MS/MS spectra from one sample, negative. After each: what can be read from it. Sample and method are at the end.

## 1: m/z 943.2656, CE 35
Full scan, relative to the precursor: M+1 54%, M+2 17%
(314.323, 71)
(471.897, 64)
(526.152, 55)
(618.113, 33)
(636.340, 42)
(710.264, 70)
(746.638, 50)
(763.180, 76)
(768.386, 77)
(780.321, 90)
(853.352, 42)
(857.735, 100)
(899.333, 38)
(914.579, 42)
Composition C48H47O20-; not identified further. This ion alone may not settle the call. Much of the strong signal is not assigned to this ion. Eluted at 57.9 min.

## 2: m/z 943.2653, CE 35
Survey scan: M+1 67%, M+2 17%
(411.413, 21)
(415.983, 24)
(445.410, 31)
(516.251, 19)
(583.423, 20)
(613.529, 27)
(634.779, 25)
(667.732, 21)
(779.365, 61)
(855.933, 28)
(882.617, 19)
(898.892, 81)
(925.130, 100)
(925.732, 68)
Ion formula probably C48H47O20-. Much of the strong signal is not assigned to this ion. Eluted at 57.7 min.

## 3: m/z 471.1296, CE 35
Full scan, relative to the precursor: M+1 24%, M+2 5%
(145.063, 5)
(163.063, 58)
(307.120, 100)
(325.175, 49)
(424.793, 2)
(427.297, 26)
Composition C24H23O10-; not identified further. A better scan would help confirm this. Much of the strong signal is not assigned to this ion. Eluted at 57.2 min.

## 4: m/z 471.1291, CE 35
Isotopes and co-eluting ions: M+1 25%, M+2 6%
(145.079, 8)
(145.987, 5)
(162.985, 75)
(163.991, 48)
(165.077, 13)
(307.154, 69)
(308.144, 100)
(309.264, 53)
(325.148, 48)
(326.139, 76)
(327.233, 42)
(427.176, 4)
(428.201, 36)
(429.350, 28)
Composition C24H23O10-; not identified further. A better scan would help confirm this. Much of the strong signal is not assigned to this ion. Eluted at 57.9 min.

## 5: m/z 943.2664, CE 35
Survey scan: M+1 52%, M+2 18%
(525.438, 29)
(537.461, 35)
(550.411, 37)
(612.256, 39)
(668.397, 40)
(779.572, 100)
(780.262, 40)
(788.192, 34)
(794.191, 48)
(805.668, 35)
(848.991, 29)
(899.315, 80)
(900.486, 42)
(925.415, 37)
Ion formula probably C48H47O20-. Much of the strong signal is not assigned to this ion. Eluted at 57.8 min.

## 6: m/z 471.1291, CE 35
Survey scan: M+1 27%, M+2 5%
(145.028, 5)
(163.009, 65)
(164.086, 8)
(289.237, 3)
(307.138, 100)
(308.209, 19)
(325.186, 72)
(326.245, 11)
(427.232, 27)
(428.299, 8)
Composition C24H23O10-; not identified further. A better scan would help confirm this. Much of the strong signal is not assigned to this ion. Eluted at 57.7 min.

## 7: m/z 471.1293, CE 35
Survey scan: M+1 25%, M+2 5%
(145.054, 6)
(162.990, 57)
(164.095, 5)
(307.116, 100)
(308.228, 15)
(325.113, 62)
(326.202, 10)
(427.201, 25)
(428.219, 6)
Composition C24H23O10-; not identified further. A better scan would help confirm this. Eluted at 57.0 min.

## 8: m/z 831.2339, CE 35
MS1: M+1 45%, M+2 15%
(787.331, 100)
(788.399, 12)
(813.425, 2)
Ion formula probably C39H43O20-. A better scan would help confirm this. Much of the strong signal is not assigned to this ion. Eluted at 57.0 min.

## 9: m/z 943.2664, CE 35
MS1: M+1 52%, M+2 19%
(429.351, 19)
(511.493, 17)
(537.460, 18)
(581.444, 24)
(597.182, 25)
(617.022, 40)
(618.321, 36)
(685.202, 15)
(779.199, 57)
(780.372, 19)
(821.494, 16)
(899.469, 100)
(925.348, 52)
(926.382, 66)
Ion formula probably C48H47O20-. Much of the strong signal is not assigned to this ion. Eluted at 57.9 min.

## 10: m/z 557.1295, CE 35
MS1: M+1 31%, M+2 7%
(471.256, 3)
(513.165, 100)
Ion formula probably C27H25O13-. A better scan would help confirm this. Much of the strong signal is not assigned to this ion. Eluted at 56.9 min.

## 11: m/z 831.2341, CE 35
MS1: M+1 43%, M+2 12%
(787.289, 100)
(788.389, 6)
Ion formula probably C39H43O20-. A better scan would help confirm this. Much of the strong signal is not assigned to this ion. Eluted at 57.1 min.

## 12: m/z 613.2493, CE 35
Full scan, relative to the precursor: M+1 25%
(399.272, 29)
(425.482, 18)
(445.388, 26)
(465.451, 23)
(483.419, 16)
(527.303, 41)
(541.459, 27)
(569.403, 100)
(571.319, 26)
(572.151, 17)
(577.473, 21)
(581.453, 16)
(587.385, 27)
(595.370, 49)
Ion formula probably C29H41O14-. Much of the strong signal is not assigned to this ion. Eluted at 57.5 min.

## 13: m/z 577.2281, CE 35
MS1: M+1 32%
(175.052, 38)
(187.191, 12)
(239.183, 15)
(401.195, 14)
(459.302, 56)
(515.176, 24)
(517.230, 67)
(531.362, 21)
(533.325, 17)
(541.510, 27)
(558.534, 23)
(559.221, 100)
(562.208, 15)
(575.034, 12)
Ion formula probably C29H37O12-. Much of the strong signal is not assigned to this ion. Eluted at 57.4 min.

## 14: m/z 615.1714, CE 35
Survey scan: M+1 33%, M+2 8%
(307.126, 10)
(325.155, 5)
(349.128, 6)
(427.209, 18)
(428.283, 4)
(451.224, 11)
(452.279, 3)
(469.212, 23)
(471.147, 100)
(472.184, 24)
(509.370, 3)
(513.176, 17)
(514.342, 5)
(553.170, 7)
C30H31O14-; most likely C30H32O14 as [M-H]-. No structure assigned. A better scan would help confirm this. Eluted at 57.8 min.
Ranked candidates for C30H32O14 [M-H]-: CC(O)(CC(=O)O)CC(=O)OCC1OC(OC(=O)C=Cc2ccc(O)cc2)C(OC(=O)C=Cc2ccc(O)cc2)C(O)C1O (in silico) (10%) | other (90%)
Fragment ions: m/z 553.170 C29H29O11- (loss of CH2O3) | m/z 513.176 C27H29O10- (loss of C3H2O4) | m/z 471.147 C28H23O7- (loss of C2H8O7)

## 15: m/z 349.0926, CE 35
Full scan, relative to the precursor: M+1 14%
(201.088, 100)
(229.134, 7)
Ion formula probably C17H17O8-. Much of the strong signal is not assigned to this ion. Eluted at 57.8 min.

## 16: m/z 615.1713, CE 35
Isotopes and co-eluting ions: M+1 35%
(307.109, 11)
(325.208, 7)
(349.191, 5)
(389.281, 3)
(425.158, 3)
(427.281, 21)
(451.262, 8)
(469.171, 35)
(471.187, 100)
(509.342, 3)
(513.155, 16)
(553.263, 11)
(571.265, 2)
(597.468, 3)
Composition C30H31O14-; not identified further. A better scan would help confirm this. Much of the strong signal is not assigned to this ion. Eluted at 57.5 min.

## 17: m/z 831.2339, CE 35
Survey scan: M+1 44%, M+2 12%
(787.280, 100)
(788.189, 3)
Ion formula probably C39H43O20-. A better scan would help confirm this. Much of the strong signal is not assigned to this ion. Eluted at 57.0 min.

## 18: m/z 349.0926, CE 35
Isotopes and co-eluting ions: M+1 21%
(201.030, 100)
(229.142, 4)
Ion formula probably C17H17O8-. A better scan would help confirm this. Much of the strong signal is not assigned to this ion. Eluted at 57.8 min.

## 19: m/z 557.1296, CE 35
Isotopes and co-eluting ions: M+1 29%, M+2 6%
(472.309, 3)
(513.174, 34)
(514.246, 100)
Ion formula probably C27H25O13-. A better scan would help confirm this. Much of the strong signal is not assigned to this ion. Eluted at 57.0 min.

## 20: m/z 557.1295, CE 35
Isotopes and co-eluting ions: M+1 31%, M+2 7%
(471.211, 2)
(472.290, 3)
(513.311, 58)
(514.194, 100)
Ion formula probably C27H25O13-. A better scan would help confirm this. Much of the strong signal is not assigned to this ion. Eluted at 57.0 min.

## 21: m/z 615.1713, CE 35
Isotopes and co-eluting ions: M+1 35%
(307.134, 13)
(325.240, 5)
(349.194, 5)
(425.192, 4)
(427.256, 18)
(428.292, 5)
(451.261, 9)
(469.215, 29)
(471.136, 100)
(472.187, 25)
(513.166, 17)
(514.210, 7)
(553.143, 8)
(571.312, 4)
Composition C30H31O14-; not identified further. A better scan would help confirm this. Much of the strong signal is not assigned to this ion. Eluted at 57.6 min.

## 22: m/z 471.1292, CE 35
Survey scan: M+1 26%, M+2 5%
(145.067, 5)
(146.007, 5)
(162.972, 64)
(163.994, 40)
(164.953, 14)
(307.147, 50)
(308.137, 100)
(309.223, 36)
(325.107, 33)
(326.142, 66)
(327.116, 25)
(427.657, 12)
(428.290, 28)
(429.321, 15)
Composition C24H23O10-; not identified further. A better scan would help confirm this. Much of the strong signal is not assigned to this ion. Eluted at 57.9 min.

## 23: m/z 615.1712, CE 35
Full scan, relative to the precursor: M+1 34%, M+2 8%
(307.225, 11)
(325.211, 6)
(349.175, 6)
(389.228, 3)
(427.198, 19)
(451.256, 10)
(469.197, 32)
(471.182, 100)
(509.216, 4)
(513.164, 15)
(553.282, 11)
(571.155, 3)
C30H31O14-; most likely C30H32O14 as [M-H]-. No structure assigned. A better scan would help confirm this. Eluted at 57.6 min.
Ranked candidates for C30H32O14 [M-H]-: CC(O)(CC(=O)O)CC(=O)OCC1OC(OC(=O)C=Cc2ccc(O)cc2)C(OC(=O)C=Cc2ccc(O)cc2)C(O)C1O (in silico) (10%) | other (90%)

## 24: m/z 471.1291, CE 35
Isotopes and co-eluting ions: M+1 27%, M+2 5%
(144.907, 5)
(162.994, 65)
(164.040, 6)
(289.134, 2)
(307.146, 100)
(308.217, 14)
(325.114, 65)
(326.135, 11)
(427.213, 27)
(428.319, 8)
Composition C24H23O10-; not identified further. A better scan would help confirm this. Much of the strong signal is not assigned to this ion. Eluted at 57.7 min.

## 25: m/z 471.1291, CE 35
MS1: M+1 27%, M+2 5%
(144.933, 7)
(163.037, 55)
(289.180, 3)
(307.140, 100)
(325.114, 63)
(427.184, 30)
Composition C24H23O10-; not identified further. A better scan would help confirm this. Much of the strong signal is not assigned to this ion. Eluted at 57.7 min.

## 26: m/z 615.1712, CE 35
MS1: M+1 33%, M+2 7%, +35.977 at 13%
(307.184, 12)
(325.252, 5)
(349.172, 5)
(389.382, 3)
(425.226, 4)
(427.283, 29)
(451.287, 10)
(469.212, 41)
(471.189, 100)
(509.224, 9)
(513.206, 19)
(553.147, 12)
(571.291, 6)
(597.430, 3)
Composition C30H31O14-; not identified further. A better scan would help confirm this. Much of the strong signal is not assigned to this ion. Eluted at 57.5 min.

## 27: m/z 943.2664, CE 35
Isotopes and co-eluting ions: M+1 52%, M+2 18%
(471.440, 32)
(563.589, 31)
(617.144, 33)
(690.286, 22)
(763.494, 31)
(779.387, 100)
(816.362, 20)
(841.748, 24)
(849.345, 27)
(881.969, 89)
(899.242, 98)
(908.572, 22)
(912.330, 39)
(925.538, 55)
Ion formula probably C48H47O20-. Much of the strong signal is not assigned to this ion. Eluted at 57.8 min.

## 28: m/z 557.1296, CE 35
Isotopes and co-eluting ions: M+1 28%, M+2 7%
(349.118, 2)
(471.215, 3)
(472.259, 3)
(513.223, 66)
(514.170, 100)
Ion formula probably C27H25O13-. A better scan would help confirm this. Much of the strong signal is not assigned to this ion. Eluted at 57.1 min.

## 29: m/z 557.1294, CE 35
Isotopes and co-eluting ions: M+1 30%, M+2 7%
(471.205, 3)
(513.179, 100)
Ion formula probably C27H25O13-. A better scan would help confirm this. Much of the strong signal is not assigned to this ion. Eluted at 56.9 min.

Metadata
Listed for the study as a whole: Petroselinum crispum, blank sample
MS platform: LTQ-FT (Thermo Fisher Scientific)
Sample metadata: organism: Petroselinum crispum; treatment: cultivation shelf grown; cultivar: Paramount
Study: LC-MS analysis of parsley
Repository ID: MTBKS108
